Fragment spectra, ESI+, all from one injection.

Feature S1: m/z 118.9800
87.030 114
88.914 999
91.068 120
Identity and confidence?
Likely inorganic or metal-containing ion. This scan alone may not settle the call. (p = 0.78). Retention time: 627 s.

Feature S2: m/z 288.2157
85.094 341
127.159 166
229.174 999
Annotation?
Tentative composition C15H30NO4+. This scan alone may not settle the call. Some main peaks are unassigned, so the spectrum may be mixed. Retention time: 627 s.

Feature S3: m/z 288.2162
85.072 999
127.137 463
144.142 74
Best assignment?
Tentative composition C15H30NO4+. This scan alone may not settle the call. Some main peaks are unassigned, so the spectrum may be mixed. Retention time: 625 s.

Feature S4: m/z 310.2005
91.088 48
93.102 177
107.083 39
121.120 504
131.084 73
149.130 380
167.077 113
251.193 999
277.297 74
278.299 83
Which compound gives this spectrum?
Tentative composition C15H29NNaO4+. Another ion of the same compound would help confirm this. Some main peaks are unassigned, so the spectrum may be mixed. Retention time: 625 s.

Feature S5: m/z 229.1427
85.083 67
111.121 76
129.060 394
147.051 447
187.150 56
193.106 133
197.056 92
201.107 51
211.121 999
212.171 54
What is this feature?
Tentative composition C12H21O4+. This scan alone may not settle the call. Some main peaks are unassigned, so the spectrum may be mixed. Retention time: 627 s.

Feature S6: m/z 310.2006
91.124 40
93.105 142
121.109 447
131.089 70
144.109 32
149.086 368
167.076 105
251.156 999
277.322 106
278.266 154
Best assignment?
Tentative composition C15H29NNaO4+. Another ion of the same compound would help confirm this. Some main peaks are unassigned, so the spectrum may be mixed. Retention time: 627 s.

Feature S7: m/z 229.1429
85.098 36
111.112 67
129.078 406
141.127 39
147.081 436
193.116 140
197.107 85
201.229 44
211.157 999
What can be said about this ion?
Tentative composition C12H21O4+. This scan alone may not settle the call. Some main peaks are unassigned, so the spectrum may be mixed. Retention time: 625 s.

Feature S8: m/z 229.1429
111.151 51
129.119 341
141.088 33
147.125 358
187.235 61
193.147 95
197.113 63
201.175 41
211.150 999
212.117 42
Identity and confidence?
Tentative composition C12H21O4+. This scan alone may not settle the call. Some main peaks are unassigned, so the spectrum may be mixed. Retention time: 626 s.

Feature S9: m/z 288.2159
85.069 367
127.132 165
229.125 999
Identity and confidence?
Ion formula C15H30NO4+; adduct and structure open. This scan alone may not settle the call. Some main peaks are unassigned, so the spectrum may be mixed. Retention time: 626 s.

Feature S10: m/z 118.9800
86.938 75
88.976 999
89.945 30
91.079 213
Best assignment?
Likely inorganic or metal-containing ion. (p = 0.65). Retention time: 626 s.

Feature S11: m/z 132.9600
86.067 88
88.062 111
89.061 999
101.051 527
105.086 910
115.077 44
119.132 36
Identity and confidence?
Likely inorganic or metal-containing ion. This scan alone may not settle the call. (p = 0.78). Retention time: 625 s.

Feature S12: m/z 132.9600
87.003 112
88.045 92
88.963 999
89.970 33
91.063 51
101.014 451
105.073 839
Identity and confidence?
Likely inorganic or metal-containing ion. This scan alone may not settle the call. (p = 0.78). Retention time: 626 s.

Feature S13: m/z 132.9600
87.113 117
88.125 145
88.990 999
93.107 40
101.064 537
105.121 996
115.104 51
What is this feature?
Likely inorganic or metal-containing ion. This scan alone may not settle the call. (p = 0.78). Retention time: 628 s.

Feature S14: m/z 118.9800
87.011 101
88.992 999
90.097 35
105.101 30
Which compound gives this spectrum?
Likely inorganic or metal-containing ion. This scan alone may not settle the call. (p = 0.78). Retention time: 625 s.

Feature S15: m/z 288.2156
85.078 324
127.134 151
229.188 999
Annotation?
Tentative composition C15H30NO4+. This scan alone may not settle the call. Some main peaks are unassigned, so the spectrum may be mixed. Retention time: 628 s.

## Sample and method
Organism or sample type: Homo sapiens
Mass spectrometer: LTQ Orbitrap Velos (Thermo Scientific)
Material: maternal plasma
Data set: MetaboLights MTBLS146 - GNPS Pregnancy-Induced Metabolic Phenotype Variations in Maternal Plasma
Tags: Homo sapiens
Repository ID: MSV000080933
